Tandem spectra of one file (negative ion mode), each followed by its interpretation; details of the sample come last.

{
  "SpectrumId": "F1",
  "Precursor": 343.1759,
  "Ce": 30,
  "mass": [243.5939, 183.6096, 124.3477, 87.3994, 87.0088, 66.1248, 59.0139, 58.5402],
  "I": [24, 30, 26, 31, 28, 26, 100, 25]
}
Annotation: The ion is C17H27O7-. Some main peaks are unassigned, so the spectrum may be mixed. The spectrum may be mixed. RT 1.5 min.

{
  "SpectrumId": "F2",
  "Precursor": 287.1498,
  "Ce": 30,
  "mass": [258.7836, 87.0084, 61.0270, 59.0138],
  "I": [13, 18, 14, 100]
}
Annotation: Tentative composition C14H23O6-. Confidence 0.57. The spectrum may be mixed. RT 1.5 min.
Peaks:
m/z 87.0084 C3H3O3-
m/z 59.0138 C2H3O2-

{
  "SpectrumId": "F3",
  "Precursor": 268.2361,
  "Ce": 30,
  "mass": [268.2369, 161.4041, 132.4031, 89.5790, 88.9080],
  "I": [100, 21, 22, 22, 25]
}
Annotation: Tentative composition C17H31O2-. What was isolated is the M+1 isotope of that ion. RT 1.5 min.

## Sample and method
Sample origin: Caenorhabditis elegans
Instrument: Thermo Orbitrap ID-X Tribrid
Material: whole worms (day 1 adults)
Genotype: wild type
Medium: NGM plates with OP50, 51 mM NaCl
Method: negative mode lipidomics, C18
Time: day 1 adult
Run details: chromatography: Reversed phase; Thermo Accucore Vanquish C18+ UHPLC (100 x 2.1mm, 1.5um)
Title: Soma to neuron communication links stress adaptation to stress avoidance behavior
